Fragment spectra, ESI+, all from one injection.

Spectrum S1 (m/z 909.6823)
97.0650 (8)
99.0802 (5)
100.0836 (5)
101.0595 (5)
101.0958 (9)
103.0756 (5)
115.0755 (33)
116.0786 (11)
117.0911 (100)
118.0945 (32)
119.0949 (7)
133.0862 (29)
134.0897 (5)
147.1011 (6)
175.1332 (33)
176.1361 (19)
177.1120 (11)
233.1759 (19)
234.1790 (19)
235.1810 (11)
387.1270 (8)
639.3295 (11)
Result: Low-mass fragments fit 117.0911 C6H13O2+, 115.0755 C6H11O2+, 97.0650 C6H9O+. It comes off at 623 s.

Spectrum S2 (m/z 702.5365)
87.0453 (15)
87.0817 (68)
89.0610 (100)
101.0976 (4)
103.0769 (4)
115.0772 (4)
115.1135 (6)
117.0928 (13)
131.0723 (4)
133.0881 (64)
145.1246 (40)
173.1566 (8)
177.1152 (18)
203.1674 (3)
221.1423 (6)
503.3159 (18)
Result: Best ion formula, uncertain: C35H76NO12+. It comes off at 624 s.

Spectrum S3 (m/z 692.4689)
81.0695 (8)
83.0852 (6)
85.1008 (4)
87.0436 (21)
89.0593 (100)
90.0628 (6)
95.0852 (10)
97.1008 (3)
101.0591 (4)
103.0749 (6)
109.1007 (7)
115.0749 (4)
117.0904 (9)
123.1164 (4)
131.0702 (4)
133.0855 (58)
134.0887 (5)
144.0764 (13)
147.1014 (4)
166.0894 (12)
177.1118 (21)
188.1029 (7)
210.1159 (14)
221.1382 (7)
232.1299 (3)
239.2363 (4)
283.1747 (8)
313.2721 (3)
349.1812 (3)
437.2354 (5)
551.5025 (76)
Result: Low-mass fragments fit 144.0764 C5H10N3O2+, 109.1007 C8H13+, 95.0852 C7H11+, 89.0593 C4H9O2+, 87.0436 C4H7O2+, 83.0852 C6H11+, 81.0695 C6H9+. It comes off at 626 s.

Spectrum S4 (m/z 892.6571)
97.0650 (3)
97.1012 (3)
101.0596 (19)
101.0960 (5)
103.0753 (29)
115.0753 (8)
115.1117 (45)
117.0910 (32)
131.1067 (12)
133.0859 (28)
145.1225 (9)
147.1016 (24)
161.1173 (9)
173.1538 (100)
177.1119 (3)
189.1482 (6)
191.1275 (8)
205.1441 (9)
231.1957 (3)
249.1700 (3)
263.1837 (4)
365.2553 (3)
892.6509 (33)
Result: Low-mass fragments fit 173.1538 C10H21O2+, 161.1173 C8H17O3+, 147.1016 C7H15O3+, 145.1225 C8H17O2+, 131.1067 C7H15O2+, 117.0910 C6H13O2+, 115.1117 C7H15O+, 115.0753 C6H11O2+, 103.0753 C5H11O2+, 101.0960 C6H13O+, 101.0596 C5H9O2+. It comes off at 626 s.

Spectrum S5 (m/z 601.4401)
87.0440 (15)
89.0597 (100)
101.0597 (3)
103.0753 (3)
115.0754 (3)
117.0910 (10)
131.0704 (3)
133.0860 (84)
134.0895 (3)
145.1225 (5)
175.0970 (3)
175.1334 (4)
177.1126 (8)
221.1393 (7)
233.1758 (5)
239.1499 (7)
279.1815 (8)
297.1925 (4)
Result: Low-mass fragments fit 145.1225 C8H17O2+, 117.0910 C6H13O2+, 89.0597 C4H9O2+, 87.0440 C4H7O2+. It comes off at 627 s.

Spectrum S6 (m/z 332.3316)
91.0542 (100) C7H7+
240.2687 (29) C16H34N+ (C7H8 lost)
332.3311 (34) C23H42N+ (precursor)
Result: Benzyl-dimethyl-tetradecylammonium, CCCCCCCCCCCCCC[N+](C)(C)Cc1ccccc1 or a close isomer (C23H42N, [M]+). Class: Benzene and substituted derivatives. It comes off at 629 s.
Ranked candidates for C23H42N [M]+: Benzyl-dimethyl-tetradecylammonium, CCCCCCCCCCCCCC[N+](C)(C)Cc1ccccc1 0.97; something else 0.03

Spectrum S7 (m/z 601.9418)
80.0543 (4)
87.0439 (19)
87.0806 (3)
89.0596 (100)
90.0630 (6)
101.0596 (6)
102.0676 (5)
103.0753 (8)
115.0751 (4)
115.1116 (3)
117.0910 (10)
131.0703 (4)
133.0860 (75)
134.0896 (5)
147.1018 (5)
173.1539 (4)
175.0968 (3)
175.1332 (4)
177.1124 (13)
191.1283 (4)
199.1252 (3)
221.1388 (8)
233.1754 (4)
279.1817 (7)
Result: Low-mass fragments fit 117.0910 C6H13O2+, 103.0753 C5H11O2+, 101.0596 C5H9O2+, 89.0596 C4H9O2+, 87.0439 C4H7O2+. It comes off at 630 s.

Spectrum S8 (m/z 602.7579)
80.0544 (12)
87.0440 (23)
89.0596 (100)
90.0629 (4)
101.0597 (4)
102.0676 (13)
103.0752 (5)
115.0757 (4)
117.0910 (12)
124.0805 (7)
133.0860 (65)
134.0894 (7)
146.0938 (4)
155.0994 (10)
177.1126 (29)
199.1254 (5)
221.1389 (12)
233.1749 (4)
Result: Low-mass fragments fit 117.0910 C6H13O2+, 89.0596 C4H9O2+, 87.0440 C4H7O2+. It comes off at 630 s.

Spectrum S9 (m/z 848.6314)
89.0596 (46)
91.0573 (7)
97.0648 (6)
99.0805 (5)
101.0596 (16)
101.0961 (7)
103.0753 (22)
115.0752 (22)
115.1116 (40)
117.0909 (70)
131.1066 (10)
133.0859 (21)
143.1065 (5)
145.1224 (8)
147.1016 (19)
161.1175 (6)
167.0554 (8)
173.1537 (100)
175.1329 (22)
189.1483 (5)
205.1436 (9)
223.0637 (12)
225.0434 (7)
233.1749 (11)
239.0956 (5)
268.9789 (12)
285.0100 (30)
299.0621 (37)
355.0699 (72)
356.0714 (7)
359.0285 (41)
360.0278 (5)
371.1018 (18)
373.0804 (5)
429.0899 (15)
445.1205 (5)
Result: Low-mass fragments fit 173.1537 C10H21O2+, 161.1175 C8H17O3+, 147.1016 C7H15O3+, 145.1224 C8H17O2+, 131.1066 C7H15O2+, 117.0909 C6H13O2+, 115.1116 C7H15O+, 115.0752 C6H11O2+, 103.0753 C5H11O2+, 101.0961 C6H13O+, 101.0596 C5H9O2+, 99.0805 C6H11O+, 97.0648 C6H9O+, 89.0596 C4H9O2+. It comes off at 630 s.

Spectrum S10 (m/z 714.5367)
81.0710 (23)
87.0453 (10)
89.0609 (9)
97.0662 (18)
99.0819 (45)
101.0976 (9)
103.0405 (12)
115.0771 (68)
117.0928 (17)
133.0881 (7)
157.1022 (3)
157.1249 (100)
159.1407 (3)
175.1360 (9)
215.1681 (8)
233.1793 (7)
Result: Best ion formula, uncertain: C36H76NO12+. Some main peaks are unassigned, so the spectrum may be mixed. It comes off at 631 s.

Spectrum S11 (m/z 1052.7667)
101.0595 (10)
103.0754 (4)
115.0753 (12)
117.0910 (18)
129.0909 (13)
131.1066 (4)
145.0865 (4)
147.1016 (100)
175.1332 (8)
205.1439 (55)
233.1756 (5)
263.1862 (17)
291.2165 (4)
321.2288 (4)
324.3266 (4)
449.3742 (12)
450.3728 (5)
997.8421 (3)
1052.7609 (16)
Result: Low-mass fragments fit 147.1016 C7H15O3+, 129.0909 C7H13O2+, 117.0910 C6H13O2+, 115.0753 C6H11O2+. It comes off at 632 s.

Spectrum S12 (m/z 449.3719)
126.0520 (100) C4H9NNaO2+
324.3259 (29) C21H42NO+ (C4H8NNaO2 lost)
346.3078 (79) C21H41NNaO+ (C4H9NO2 lost)
391.3661 (73) C23H48N2NaO+ (C2H2O2 lost)
449.3715 (88) C25H50N2NaO3+ (precursor)
Result: Tentatively carboxymethyl-dimethyl-[3-(octadecanoylamino)propyl]azanium, CCCCCCCCCCCCCCCCCC(=O)NCCC[N+](C)(C)CC(=O)[O-] or a related isomer (C25H50N2O3, [M+Na]+). It comes off at 634 s.
Ranked candidates for C25H50N2O3 [M+Na]+: carboxymethyl-dimethyl-[3-(octadecanoylamino)propyl]azanium, CCCCCCCCCCCCCCCCCC(=O)NCCC[N+](C)(C)CC(=O)[O-] 0.58; something else 0.42

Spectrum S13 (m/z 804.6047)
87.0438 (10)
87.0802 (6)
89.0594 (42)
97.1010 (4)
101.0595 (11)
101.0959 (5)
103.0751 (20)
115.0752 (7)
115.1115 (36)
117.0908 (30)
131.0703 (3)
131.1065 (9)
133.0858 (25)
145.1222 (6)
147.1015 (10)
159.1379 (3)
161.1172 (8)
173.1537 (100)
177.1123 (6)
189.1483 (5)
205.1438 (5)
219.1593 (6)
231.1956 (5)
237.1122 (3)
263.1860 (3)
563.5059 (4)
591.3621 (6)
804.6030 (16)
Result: Low-mass fragments fit 173.1537 C10H21O2+, 161.1172 C8H17O3+, 147.1015 C7H15O3+, 145.1222 C8H17O2+, 89.0594 C4H9O2+, 87.0438 C4H7O2+. It comes off at 635 s.

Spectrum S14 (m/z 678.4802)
85.1011 (8) C6H13+
87.0440 (25) C4H7O2+
89.0596 (100) C4H9O2+
121.0649 (17) C8H9O+
131.0703 (8) C6H11O3+
133.0860 (62)
147.0806 (12) C10H11O+
149.0963 (6) C10H13O+
163.1121 (5) C11H15O+
165.0913 (10) C10H13O2+
175.0969 (4) C8H15O4+
177.1125 (15) C8H17O4+
191.1071 (5) C12H15O2+
209.1180 (3)
221.1392 (3)
247.2066 (30) C17H27O+
273.2227 (4) C19H29O+
291.2333 (42) C19H31O2+
335.2594 (7) C21H35O3+
563.5062 (10)
661.4562 (6)
678.4805 (8) C35H68NO11+ (precursor)
Result: Tentatively CCCCCCCCCc1ccc(OCCOCCOCCOCCOCCOCCOCCOCCOCCOCCO)cc1 or a related isomer (C35H64O11, [M+NH4]+). Class: Phenol ethers. It comes off at 636 s.
Ranked candidates for C35H64O11 [M+NH4]+: CCCCCCCCCc1ccc(OCCOCCOCCOCCOCCOCCOCCOCCOCCOCCO)cc1 0.18; CCCCCCC(C)(C)c1ccc(OCCOCCOCCOCCOCCOCCOCCOCCOCCOCCO)cc1 0.14; CC(C)CC(C)CC(C)c1ccc(OCCOCCOCCOCCOCCOCCOCCOCCOCCOCCO)cc1 0.06; something else 0.62

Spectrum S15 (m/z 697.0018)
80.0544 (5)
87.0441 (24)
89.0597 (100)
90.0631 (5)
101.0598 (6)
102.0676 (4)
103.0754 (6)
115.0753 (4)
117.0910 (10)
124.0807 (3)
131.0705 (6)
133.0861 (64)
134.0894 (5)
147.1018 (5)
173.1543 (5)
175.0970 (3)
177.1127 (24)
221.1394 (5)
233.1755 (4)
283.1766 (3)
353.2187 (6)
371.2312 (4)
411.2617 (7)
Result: Low-mass fragments fit 173.1543 C10H21O2+, 147.1018 C7H15O3+, 131.0705 C6H11O3+, 117.0910 C6H13O2+, 103.0754 C5H11O2+, 101.0598 C5H9O2+, 89.0597 C4H9O2+, 87.0441 C4H7O2+. It comes off at 637 s.

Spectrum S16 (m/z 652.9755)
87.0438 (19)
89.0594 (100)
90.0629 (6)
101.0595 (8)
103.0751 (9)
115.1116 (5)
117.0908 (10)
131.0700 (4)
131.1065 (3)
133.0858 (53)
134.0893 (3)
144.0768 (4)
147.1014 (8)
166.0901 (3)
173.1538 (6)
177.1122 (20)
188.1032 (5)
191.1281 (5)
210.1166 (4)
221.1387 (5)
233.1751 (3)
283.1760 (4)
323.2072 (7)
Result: Low-mass fragments fit 173.1538 C10H21O2+, 115.1116 C7H15O+, 89.0594 C4H9O2+, 87.0438 C4H7O2+. It comes off at 637 s.

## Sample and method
Organism: Escherichia coli
Acquired on: Orbitrap ID-X
This injection: method: Orbitrap ID-X LC-MS/MS; extract: XAD resin
Data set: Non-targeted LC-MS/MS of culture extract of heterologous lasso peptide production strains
